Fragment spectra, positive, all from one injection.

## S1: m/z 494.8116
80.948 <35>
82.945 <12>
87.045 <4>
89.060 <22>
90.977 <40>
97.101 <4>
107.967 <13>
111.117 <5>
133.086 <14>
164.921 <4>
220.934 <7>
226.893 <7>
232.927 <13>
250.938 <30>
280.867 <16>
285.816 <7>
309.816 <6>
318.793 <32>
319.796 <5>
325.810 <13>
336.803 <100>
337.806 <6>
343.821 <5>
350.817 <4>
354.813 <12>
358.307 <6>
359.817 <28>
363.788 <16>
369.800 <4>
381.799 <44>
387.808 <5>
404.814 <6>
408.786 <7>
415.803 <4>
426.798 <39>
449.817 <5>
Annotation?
Likely inorganic or metal-containing ion. Observed at 0.8 min.

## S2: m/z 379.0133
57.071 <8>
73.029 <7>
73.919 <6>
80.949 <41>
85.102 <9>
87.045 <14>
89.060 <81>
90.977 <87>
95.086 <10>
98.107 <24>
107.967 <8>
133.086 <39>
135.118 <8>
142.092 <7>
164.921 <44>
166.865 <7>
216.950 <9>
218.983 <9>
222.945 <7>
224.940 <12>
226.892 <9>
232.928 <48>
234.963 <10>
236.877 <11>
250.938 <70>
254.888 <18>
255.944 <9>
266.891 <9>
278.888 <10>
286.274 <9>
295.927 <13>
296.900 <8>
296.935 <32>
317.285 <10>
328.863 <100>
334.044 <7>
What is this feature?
Likely inorganic or metal-containing ion. Observed at 1.0 min.

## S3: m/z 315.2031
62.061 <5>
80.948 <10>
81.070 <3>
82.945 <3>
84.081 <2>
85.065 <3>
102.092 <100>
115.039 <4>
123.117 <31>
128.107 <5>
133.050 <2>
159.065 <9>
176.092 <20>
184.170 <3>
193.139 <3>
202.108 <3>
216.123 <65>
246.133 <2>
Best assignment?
Low-mass fragments fit 102.092 C5H12NO+. Observed at 1.1 min.

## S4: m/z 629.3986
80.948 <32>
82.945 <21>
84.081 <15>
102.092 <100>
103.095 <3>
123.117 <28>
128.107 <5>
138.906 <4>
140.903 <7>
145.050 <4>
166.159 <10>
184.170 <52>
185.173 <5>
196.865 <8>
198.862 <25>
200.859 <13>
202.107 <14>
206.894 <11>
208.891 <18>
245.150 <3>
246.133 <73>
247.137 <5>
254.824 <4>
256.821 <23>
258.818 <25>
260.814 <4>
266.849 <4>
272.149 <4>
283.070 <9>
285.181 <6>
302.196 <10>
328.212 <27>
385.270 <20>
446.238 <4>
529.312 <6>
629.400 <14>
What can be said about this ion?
Low-mass fragments fit 166.159 C11H20N+, 128.107 C7H14NO+, 102.092 C5H12NO+, 84.081 C5H10N+. Observed at 1.1 min.

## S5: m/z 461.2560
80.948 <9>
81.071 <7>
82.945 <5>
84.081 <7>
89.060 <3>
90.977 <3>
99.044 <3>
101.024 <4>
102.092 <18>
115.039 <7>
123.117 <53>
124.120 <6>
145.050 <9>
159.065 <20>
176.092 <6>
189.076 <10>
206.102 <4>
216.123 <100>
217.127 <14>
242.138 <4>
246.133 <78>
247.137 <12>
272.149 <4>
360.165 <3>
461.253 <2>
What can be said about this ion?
Low-mass fragments fit 115.039 C5H7O3+, 102.092 C5H12NO+, 84.081 C5H10N+, 81.071 C6H9+. Observed at 1.3 min.

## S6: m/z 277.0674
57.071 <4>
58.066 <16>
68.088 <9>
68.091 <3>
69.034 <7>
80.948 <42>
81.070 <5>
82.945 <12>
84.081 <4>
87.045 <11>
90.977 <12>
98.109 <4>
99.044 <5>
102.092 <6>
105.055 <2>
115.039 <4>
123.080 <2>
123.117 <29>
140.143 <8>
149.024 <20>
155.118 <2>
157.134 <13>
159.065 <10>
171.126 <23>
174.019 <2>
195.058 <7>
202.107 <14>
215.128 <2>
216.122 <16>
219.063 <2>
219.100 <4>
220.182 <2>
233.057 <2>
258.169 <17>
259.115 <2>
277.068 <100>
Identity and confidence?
Low-mass fragments fit 115.039 C5H7O3+, 105.055 C4H9O3+, 99.044 C5H7O2+, 87.045 C4H7O2+, 81.070 C6H9+, 69.034 C4H5O+, 58.066 C3H8N+, 57.071 C4H9+. Observed at 1.3 min.

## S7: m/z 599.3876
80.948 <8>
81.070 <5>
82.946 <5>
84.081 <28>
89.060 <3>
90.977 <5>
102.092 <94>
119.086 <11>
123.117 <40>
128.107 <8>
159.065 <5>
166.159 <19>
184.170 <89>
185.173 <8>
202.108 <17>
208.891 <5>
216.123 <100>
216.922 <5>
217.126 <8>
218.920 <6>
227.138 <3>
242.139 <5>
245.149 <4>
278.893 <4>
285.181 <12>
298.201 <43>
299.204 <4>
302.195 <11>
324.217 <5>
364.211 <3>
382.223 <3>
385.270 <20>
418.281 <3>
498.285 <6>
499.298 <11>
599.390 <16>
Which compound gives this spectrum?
Tentative composition C31H55N2O9+. Observed at 1.3 min.
Peaks: 599.390 C31H55N2O9+ precursor; 385.270 C20H37N2O5+; 324.217 C18H30NO4+; 298.201 C16H28NO4+; 285.181 C14H25N2O4+; 242.139 C12H20NO4+; 216.123 C10H18NO4+; 202.108 C9H16NO4+; 184.170 C11H22NO+; 166.159 C11H20N+; 159.065 C7H11O4+; 128.107 C7H14NO+; 119.086 C9H11+; 102.092 C5H12NO+; 84.081 C5H10N+; 81.070 C6H9+

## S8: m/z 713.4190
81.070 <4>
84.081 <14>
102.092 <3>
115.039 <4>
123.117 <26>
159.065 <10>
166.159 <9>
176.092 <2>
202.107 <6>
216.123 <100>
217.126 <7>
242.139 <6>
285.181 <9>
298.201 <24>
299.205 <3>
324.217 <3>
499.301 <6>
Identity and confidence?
Tentative composition C36H61N2O12+. Observed at 1.3 min.
Peaks: 298.201 C16H28NO4+; 285.181 C14H25N2O4+; 242.139 C12H20NO4+; 216.123 C10H18NO4+; 202.107 C9H16NO4+; 166.159 C11H20N+; 159.065 C7H11O4+; 115.039 C5H7O3+; 84.081 C5H10N+; 81.070 C6H9+

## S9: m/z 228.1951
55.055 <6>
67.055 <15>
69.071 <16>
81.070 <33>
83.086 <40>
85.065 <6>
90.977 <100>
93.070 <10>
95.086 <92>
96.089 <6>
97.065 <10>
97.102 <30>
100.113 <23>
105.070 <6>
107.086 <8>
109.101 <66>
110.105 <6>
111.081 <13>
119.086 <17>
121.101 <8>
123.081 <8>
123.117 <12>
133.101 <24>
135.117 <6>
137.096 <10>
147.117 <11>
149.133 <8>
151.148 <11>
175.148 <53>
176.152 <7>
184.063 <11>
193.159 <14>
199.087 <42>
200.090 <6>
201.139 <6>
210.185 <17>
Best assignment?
Ion formula C13H26NO2+; adduct and structure open. Observed at 1.4 min.
Peaks: 210.185 C13H24NO+; 193.159 C13H21O+; 175.148 C13H19+; 151.148 C11H19+; 149.133 C11H17+; 147.117 C11H15+; 135.117 C10H15+; 133.101 C10H13+; 123.081 C8H11O+; 121.101 C9H13+; 119.086 C9H11+; 111.081 C7H11O+; 109.101 C8H13+; 107.086 C8H11+; 105.070 C8H9+; 100.113 C6H14N+; 97.102 C7H13+; 97.065 C6H9O+; 95.086 C7H11+; 93.070 C7H9+; 85.065 C5H9O+; 83.086 C6H11+; 81.070 C6H9+; 69.071 C5H9+; 67.055 C5H7+; 55.055 C4H7+

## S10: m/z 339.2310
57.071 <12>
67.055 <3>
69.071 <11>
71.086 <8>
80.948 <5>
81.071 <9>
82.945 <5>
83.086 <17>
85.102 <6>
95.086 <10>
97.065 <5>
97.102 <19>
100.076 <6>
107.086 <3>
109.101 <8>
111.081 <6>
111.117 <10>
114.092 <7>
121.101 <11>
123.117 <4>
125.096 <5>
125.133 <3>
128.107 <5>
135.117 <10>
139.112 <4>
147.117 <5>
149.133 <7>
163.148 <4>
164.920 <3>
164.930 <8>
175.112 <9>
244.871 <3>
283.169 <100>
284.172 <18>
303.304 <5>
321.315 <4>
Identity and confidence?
Tentative composition C23H31O2+. This scan alone may not settle the call. Observed at 1.5 min.
Peaks: 283.169 C19H23O2+; 175.112 C12H15O+; 163.148 C12H19+; 149.133 C11H17+; 147.117 C11H15+; 135.117 C10H15+; 125.096 C8H13O+; 121.101 C9H13+; 111.117 C8H15+; 111.081 C7H11O+; 109.101 C8H13+; 97.102 C7H13+; 97.065 C6H9O+; 95.086 C7H11+; 85.102 C6H13+; 83.086 C6H11+; 81.071 C6H9+; 71.086 C5H11+; 69.071 C5H9+; 57.071 C4H9+

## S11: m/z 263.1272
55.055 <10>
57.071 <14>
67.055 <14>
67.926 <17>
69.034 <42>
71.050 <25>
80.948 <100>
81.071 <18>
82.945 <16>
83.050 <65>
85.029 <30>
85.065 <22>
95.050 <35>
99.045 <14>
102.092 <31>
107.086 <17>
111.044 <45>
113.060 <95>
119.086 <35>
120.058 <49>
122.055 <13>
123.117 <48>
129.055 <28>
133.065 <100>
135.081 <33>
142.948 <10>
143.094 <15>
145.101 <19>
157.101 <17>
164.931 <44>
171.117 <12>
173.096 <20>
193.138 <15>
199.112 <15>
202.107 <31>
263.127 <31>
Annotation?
Tentative composition C15H19O4+. Another ion of the same compound would help confirm this. Observed at 1.6 min.
Peaks: 263.127 C15H19O4+ precursor; 199.112 C14H15O+; 173.096 C12H13O+; 171.117 C13H15+; 157.101 C12H13+; 145.101 C11H13+; 135.081 C9H11O+; 133.065 C9H9O+; 129.055 C6H9O3+; 120.058 C8H8O+•; 119.086 C9H11+; 113.060 C6H9O2+; 111.044 C6H7O2+; 107.086 C8H11+; 99.045 C5H7O2+; 95.050 C6H7O+; 85.065 C5H9O+; 85.029 C4H5O2+; 83.050 C5H7O+; 81.071 C6H9+; 71.050 C4H7O+; 69.034 C4H5O+; 67.055 C5H7+; 57.071 C4H9+; 55.055 C4H7+

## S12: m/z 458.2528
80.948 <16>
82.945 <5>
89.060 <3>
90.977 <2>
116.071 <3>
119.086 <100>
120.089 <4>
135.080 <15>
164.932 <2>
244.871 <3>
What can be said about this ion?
Formula candidates: C26H36NO6+ (58% of fragment height). Low-mass fragments fit 119.086 C9H11+. Observed at 1.6 min.

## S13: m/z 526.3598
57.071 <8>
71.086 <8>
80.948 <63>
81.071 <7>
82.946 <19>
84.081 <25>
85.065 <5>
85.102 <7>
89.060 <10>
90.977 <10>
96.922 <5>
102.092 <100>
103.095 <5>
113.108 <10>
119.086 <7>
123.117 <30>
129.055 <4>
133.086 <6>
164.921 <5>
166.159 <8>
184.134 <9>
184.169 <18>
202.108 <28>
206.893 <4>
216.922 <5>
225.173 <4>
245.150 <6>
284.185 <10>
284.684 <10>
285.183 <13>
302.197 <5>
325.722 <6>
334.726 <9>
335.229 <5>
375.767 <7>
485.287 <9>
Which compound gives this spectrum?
Low-mass fragments fit 166.159 C11H20N+, 119.086 C9H11+, 113.108 C6H13N2+, 102.092 C5H12NO+, 89.060 C4H9O2+, 85.102 C6H13+, 84.081 C5H10N+, 81.071 C6H9+, 71.086 C5H11+, 57.071 C4H9+. Possible markers: 84.081 (lysine or pipecolate immonium). Observed at 1.6 min.

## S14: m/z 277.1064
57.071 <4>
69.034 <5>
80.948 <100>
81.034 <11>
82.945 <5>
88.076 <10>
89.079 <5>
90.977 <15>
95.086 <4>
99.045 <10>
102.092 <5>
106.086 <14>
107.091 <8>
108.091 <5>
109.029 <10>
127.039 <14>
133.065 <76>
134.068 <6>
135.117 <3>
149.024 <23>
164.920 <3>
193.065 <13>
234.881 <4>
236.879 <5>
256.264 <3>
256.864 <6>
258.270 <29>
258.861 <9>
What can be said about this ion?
Tentative composition C15H17O5+. Observed at 1.6 min.

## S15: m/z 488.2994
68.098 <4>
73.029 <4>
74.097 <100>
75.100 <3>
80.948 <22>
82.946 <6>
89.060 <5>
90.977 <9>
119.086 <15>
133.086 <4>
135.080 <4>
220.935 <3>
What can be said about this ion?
Formula candidates: C28H42NO6+ (46% of fragment height); C21H47NO9P+ (46% of fragment height). Low-mass fragments fit 119.086 C9H11+, 89.060 C4H9O2+, 74.097 C4H12N+. Observed at 1.7 min.

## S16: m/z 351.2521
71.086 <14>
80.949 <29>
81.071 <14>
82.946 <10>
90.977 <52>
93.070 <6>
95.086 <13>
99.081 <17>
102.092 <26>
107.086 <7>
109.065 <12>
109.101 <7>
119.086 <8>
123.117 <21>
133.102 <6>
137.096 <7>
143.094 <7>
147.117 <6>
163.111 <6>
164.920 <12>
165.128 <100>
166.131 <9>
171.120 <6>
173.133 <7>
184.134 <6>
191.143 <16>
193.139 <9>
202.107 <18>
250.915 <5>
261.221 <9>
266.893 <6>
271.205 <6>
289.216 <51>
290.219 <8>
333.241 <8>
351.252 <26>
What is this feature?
Tentative composition C21H35O4+. Observed at 1.7 min.
Peaks: 351.252 C21H35O4+ precursor; 289.216 C19H29O2+; 271.205 C19H27O+; 261.221 C18H29O+; 191.143 C13H19O+; 173.133 C13H17+; 165.128 C11H17O+; 163.111 C11H15O+; 147.117 C11H15+; 137.096 C9H13O+; 133.102 C10H13+; 119.086 C9H11+; 109.101 C8H13+; 109.065 C7H9O+; 107.086 C8H11+; 99.081 C6H11O+; 95.086 C7H11+; 93.070 C7H9+; 81.071 C6H9+; 71.086 C5H11+
Candidates for C21H34O4 [M+H]+, with the chance of each: COC(=O)C1(C)CCCC2(C)C3CCC4CC3(CCC12)CC4(O)OC (0.07); COC12CCC3C(CCC4C(C)(C(=O)O)CCCC34C)(CC1(C)O)C2 (0.04); none of these (0.89)

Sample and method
Source: Mus musculus
MS platform: Q Exactive Plus
Sample: treatment: imidacloprid; material: cells; strain: Neuro-2a
Project: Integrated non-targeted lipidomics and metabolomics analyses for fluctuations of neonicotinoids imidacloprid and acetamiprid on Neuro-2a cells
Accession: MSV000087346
